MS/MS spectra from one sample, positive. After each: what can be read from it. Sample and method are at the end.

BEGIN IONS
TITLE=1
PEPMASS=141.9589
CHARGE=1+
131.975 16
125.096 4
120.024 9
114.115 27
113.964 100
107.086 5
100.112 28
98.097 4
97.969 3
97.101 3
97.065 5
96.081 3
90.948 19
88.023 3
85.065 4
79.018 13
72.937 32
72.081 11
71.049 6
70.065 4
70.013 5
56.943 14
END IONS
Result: Reads as inorganic or metal-containing ion. Eluted at 262 s.

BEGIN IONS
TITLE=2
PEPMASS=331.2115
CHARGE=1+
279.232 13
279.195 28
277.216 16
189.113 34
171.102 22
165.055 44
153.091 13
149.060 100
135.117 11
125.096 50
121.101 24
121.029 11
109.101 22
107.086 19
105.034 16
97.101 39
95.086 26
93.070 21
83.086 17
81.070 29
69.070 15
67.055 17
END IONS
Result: C17H31O6+; most likely C17H30O6 as [M+H]+. No structure assigned. Eluted at 263 s.
Fragment ions: 189.113 C9H17O4+ | 171.102 C9H15O3+ | 165.055 C9H9O3+ | 153.091 C9H13O2+ | 149.060 C9H9O2+ | 135.117 C10H15+ | 125.096 C8H13O+ | 121.101 C9H13+ | 121.029 C7H5O2+ | 109.101 C8H13+ | 107.086 C8H11+ | 105.034 C7H5O+ | 97.101 C7H13+ | 95.086 C7H11+ | 93.070 C7H9+ | 83.086 C6H11+ | 81.070 C6H9+ | 69.070 C5H9+ | 67.055 C5H7+

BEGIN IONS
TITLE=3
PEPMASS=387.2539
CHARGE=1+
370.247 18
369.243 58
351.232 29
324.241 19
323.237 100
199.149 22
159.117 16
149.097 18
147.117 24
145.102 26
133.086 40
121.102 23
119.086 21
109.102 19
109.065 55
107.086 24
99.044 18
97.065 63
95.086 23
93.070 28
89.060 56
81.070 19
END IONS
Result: C24H35O4+; most likely C24H34O4 as [M+H]+. No structure assigned. Class: Steroids and steroid derivatives. Eluted at 263 s.
Structure candidates for C24H34O4 [M+H]+, most likely first: 3,12-Dioxochol-4-en-24-oic Acid, CC(CCC(=O)O)C1CCC2C3CCC4=CC(=O)CCC4(C)C3CC(=O)C12C 0.41 | other 0.59
Fragment ions: 369.243 C24H33O3+ | 351.232 C24H31O2+ | 323.237 C23H31O+ | 199.149 C15H19+ | 159.117 C12H15+ | 149.097 C10H13O+ | 147.117 C11H15+ | 145.102 C11H13+ | 121.102 C9H13+ | 119.086 C9H11+ | 109.102 C8H13+ | 109.065 C7H9O+ | 107.086 C8H11+ | 99.044 C5H7O2+ | 97.065 C6H9O+ | 95.086 C7H11+ | 93.070 C7H9+ | 81.070 C6H9+

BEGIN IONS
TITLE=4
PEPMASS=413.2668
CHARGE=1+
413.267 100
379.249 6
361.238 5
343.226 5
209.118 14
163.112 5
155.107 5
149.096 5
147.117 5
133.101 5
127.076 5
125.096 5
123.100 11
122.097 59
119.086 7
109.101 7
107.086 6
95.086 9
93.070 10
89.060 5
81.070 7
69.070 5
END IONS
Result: Ion formula probably C24H38NaO4+. This scan alone may not settle the call. Eluted at 265 s.

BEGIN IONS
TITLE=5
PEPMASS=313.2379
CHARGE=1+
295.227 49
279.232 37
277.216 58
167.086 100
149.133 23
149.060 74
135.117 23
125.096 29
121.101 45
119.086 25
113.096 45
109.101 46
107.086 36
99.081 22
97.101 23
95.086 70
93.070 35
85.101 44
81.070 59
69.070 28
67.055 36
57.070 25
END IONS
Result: The ion is C18H33O4+. Eluted at 266 s.
Fragment ions: 295.227 C18H31O3+ | 277.216 C18H29O2+ | 149.133 C11H17+ | 149.060 C9H9O2+ | 135.117 C10H15+ | 125.096 C8H13O+ | 121.101 C9H13+ | 119.086 C9H11+ | 113.096 C7H13O+ | 109.101 C8H13+ | 107.086 C8H11+ | 99.081 C6H11O+ | 97.101 C7H13+ | 95.086 C7H11+ | 93.070 C7H9+ | 85.101 C6H13+ | 81.070 C6H9+ | 69.070 C5H9+ | 67.055 C5H7+ | 57.070 C4H9+

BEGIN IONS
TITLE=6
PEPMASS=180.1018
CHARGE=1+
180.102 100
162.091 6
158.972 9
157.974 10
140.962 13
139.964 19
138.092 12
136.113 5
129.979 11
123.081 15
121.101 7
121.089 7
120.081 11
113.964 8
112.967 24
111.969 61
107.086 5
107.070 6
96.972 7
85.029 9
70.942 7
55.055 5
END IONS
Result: C10H14NO2+; most likely C10H13NO2 as [M+H]+. No structure assigned. Eluted at 267 s.

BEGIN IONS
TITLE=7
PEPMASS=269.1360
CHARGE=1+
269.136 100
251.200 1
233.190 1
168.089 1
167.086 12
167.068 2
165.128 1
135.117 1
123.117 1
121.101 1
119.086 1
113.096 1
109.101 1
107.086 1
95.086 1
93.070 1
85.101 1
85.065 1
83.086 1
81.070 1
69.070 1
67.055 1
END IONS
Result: Ion formula probably C12H22NaO5+. Eluted at 268 s.

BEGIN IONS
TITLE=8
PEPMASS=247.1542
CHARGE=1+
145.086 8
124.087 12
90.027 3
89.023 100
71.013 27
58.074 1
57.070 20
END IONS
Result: Tentatively dibutyl (s)-malate, CCCCOC(=O)CC(O)C(=O)OCCCC (C12H22O5, [M+H]+). Class: Hydroxy acids and derivatives. Eluted at 268 s.
Structure candidates for C12H22O5 [M+H]+, most likely first: dibutyl (s)-malate, CCCCOC(=O)CC(O)C(=O)OCCCC 0.67 | other 0.33
Fragment ions: 145.086 C7H13O3+ | 89.023 C3H5O3+ | 71.013 C3H3O2+ | 57.070 C4H9+

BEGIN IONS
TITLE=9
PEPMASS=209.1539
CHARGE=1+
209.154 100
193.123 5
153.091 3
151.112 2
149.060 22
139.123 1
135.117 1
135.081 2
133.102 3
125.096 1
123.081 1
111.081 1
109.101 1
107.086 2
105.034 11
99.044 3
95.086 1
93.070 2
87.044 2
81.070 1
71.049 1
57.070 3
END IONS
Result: C13H21O2+; most likely C13H20O2 as [M+H]+. No structure assigned. Eluted at 269 s.
Structure candidates for C13H20O2 [M+H]+, most likely first: CC(=O)C=CC12OC1(C)CCCC2(C)C 0.12 | CC1=CC(=O)CC(C)(C)C1C=CC(C)O 0.06 | other 0.82
Fragment ions: 209.154 C13H21O2+ (precursor) | 193.123 C12H17O2+ | 153.091 C9H13O2+ | 151.112 C10H15O+ | 135.117 C10H15+ | 135.081 C9H11O+ | 133.102 C10H13+ | 125.096 C8H13O+ | 123.081 C8H11O+ | 111.081 C7H11O+ | 109.101 C8H13+ | 107.086 C8H11+ | 105.034 C7H5O+ | 99.044 C5H7O2+ | 95.086 C7H11+ | 93.070 C7H9+ | 87.044 C4H7O2+ | 81.070 C6H9+ | 71.049 C4H7O+ | 57.070 C4H9+

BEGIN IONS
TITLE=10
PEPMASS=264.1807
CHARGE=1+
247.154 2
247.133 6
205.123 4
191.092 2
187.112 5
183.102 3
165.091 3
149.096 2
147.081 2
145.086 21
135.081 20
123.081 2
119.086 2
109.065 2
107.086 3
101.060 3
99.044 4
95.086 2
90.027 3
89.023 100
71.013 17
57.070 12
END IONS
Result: [M+NH4]+ of C12H22O5, probably dibutyl (s)-malate, CCCCOC(=O)CC(O)C(=O)OCCCC. Eluted at 269 s.
Structure candidates for C12H22O5 [M+NH4]+, most likely first: dibutyl (s)-malate, CCCCOC(=O)CC(O)C(=O)OCCCC 0.70 | other 0.30
Fragment ions: 145.086 C7H13O3+ | 135.081 C9H11O+ | 89.023 C3H5O3+ | 71.013 C3H3O2+ | 57.070 C4H9+ (*CCCC)

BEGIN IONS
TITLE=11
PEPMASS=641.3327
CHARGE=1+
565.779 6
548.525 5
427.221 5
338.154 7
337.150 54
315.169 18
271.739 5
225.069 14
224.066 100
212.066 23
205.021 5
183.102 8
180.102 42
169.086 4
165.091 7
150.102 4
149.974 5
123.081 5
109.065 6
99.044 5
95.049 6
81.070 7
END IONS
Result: Ion formula probably C36H49O10+. Another ion of the same compound would help confirm this. Eluted at 269 s.

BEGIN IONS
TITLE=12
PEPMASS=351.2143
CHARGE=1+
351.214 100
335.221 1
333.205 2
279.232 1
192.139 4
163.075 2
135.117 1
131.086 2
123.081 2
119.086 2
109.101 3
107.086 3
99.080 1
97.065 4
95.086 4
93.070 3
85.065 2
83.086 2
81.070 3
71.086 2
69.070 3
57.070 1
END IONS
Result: Ion formula probably C18H32NaO5+. Another ion of the same compound would help confirm this. Eluted at 270 s.
Fragment ions: 351.214 C18H32NaO5+ (precursor) | 333.205 C18H30NaO4+ | 163.075 C10H11O2+ | 135.117 C10H15+ | 131.086 C10H11+ | 123.081 C8H11O+ | 119.086 C9H11+ | 109.101 C8H13+ | 107.086 C8H11+ | 99.080 C6H11O+ | 97.065 C6H9O+ | 95.086 C7H11+ | 93.070 C7H9+ | 85.065 C5H9O+ | 83.086 C6H11+ | 81.070 C6H9+ | 71.086 C5H11+ | 69.070 C5H9+ | 57.070 C4H9+

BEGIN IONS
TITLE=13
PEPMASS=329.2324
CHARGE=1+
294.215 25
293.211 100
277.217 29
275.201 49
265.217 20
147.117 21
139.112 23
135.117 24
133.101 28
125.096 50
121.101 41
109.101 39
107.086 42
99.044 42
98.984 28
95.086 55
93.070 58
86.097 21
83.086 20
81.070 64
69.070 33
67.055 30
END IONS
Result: Losses from the precursor: 2 H2O to 293.211, 3 H2O to 275.201, CH2O2 + H2O to 265.217. Low-mass fragments fit 139.112 C9H15O+, 135.117 C10H15+, 125.096 C8H13O+, 121.101 C9H13+, 109.101 C8H13+, 107.086 C8H11+, 99.044 C5H7O2+, 95.086 C7H11+, 93.070 C7H9+, 86.097 C5H12N+, 83.086 C6H11+, 81.070 C6H9+, 69.070 C5H9+, 67.055 C5H7+. No confident formula. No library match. Eluted at 270 s.

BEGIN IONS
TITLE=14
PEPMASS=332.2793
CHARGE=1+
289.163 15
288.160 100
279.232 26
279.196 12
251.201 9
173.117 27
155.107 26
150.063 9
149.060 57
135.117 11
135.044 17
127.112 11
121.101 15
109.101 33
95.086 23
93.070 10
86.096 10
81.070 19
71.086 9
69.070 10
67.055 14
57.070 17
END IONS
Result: C18H38NO4+; most likely C18H34O4 as [M+NH4]+. No structure assigned. Eluted at 272 s.
Fragment ions: 279.232 C18H31O2+ | 251.201 C16H27O2+ | 173.117 C9H17O3+ | 155.107 C9H15O2+ | 135.117 C10H15+ | 127.112 C8H15O+ | 121.101 C9H13+ | 109.101 C8H13+ | 95.086 C7H11+ | 93.070 C7H9+ | 81.070 C6H9+ | 71.086 C5H11+ | 69.070 C5H9+ | 67.055 C5H7+ | 57.070 C4H9+

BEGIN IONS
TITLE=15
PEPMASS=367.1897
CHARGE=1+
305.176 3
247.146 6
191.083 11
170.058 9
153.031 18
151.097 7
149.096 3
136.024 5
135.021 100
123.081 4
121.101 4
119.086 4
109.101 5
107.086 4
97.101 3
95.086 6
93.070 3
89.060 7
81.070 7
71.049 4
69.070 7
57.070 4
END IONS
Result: Low-mass fragments fit 151.097 C6H15O4+, 109.101 C8H13+, 95.086 C7H11+, 89.060 C4H9O2+, 81.070 C6H9+, 69.070 C5H9+. No confident formula. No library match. Eluted at 273 s.

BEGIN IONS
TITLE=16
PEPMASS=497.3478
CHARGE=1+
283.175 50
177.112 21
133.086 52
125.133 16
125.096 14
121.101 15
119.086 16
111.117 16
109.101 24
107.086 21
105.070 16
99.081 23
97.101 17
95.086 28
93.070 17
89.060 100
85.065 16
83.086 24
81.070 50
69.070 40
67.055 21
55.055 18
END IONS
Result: Ion formula probably C28H49O7+. Another ion of the same compound would help confirm this. Eluted at 274 s.
Fragment ions: 283.175 C12H27O7+ | 125.133 C9H17+ | 125.096 C8H13O+ | 121.101 C9H13+ | 119.086 C9H11+ | 111.117 C8H15+ | 109.101 C8H13+ | 107.086 C8H11+ | 105.070 C8H9+ | 99.081 C6H11O+ | 97.101 C7H13+ | 95.086 C7H11+ | 93.070 C7H9+ | 85.065 C5H9O+ | 83.086 C6H11+ | 81.070 C6H9+ | 69.070 C5H9+ | 67.055 C5H7+ | 55.055 C4H7+

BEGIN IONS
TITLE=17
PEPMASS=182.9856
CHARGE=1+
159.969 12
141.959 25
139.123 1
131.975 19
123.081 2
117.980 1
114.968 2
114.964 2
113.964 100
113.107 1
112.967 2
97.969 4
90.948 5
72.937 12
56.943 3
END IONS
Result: Reads as inorganic or metal-containing ion. Eluted at 274 s.

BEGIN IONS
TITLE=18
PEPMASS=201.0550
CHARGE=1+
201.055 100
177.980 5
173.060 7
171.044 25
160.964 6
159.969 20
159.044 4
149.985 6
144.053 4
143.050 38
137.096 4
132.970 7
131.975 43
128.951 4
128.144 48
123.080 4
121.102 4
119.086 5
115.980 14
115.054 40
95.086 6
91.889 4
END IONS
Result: The ion is C12H9O3+. Eluted at 278 s.

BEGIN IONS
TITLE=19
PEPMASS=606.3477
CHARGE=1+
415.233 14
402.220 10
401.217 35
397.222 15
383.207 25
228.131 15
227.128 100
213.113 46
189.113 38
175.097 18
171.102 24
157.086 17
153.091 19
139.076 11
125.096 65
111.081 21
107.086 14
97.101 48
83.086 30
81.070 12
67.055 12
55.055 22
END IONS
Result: Ion formula probably C29H52NO12+. Eluted at 278 s.
Fragment ions: 415.233 C21H35O8+ | 401.217 C20H33O8+ | 397.222 C21H33O7+ | 383.207 C20H31O7+ | 227.128 C12H19O4+ | 213.113 C11H17O4+ | 189.113 C9H17O4+ | 175.097 C8H15O4+ | 171.102 C9H15O3+ | 157.086 C8H13O3+ | 153.091 C9H13O2+ | 139.076 C8H11O2+ | 125.096 C8H13O+ | 111.081 C7H11O+ | 107.086 C8H11+ | 97.101 C7H13+ | 83.086 C6H11+ | 81.070 C6H9+ | 67.055 C5H7+ | 55.055 C4H7+

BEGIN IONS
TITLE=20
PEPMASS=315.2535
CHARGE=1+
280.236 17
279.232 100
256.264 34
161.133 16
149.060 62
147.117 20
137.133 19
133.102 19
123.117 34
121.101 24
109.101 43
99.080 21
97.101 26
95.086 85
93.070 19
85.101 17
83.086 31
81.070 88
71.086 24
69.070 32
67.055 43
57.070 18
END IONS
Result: C18H35O4+; most likely C18H34O4 as [M+H]+. No structure assigned. Class: Fatty Acyls. Eluted at 280 s.
Fragment ions: 279.232 C18H31O2+ | 161.133 C12H17+ | 147.117 C11H15+ | 137.133 C10H17+ | 133.102 C10H13+ | 123.117 C9H15+ | 121.101 C9H13+ | 109.101 C8H13+ | 99.080 C6H11O+ | 97.101 C7H13+ | 95.086 C7H11+ | 93.070 C7H9+ | 85.101 C6H13+ | 83.086 C6H11+ | 81.070 C6H9+ | 71.086 C5H11+ | 69.070 C5H9+ | 67.055 C5H7+ | 57.070 C4H9+

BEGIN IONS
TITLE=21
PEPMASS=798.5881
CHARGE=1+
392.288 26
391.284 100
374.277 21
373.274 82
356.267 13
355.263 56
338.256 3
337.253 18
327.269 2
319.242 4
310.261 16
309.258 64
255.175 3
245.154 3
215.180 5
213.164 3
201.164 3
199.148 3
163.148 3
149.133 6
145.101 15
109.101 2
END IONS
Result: [2M+NH4]+ of C24H38O4; probably 12-Ketolithocholic acid, CC(CCC(=O)O)C1CCC2C3CCC4CC(O)CCC4(C)C3CC(=O)C12C or a near isomer. Class: Steroids and steroid derivatives. Another ion of the same compound would help confirm this. Eluted at 280 s.
Fragment ions: 391.284 C24H39O4+ | 373.274 C24H37O3+ | 355.263 C24H35O2+ | 337.253 C24H33O+ | 319.242 C24H31+ | 309.258 C23H33+ | 215.180 C16H23+ | 149.133 C11H17+ | 145.101 C11H13+

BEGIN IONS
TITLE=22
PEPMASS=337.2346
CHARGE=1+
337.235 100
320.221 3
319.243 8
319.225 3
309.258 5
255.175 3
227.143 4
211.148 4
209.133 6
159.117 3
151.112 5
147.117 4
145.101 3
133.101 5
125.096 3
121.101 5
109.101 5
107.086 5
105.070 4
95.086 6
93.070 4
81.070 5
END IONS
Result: The ion is C18H34NaO4+. Another ion of the same compound would help confirm this. Eluted at 282 s.
Fragment ions: 337.235 C18H34NaO4+ (precursor) | 319.225 C18H32NaO3+ | 159.117 C12H15+ | 151.112 C10H15O+ | 147.117 C11H15+ | 145.101 C11H13+ | 133.101 C10H13+ | 125.096 C8H13O+ | 121.101 C9H13+ | 109.101 C8H13+ | 107.086 C8H11+ | 105.070 C8H9+ | 95.086 C7H11+ | 93.070 C7H9+ | 81.070 C6H9+

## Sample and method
Organism: Homo sapiens
MS platform: Q Exactive
Study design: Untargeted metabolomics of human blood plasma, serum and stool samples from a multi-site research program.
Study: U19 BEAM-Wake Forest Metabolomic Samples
Keywords: Serum, Plasma, Fecal
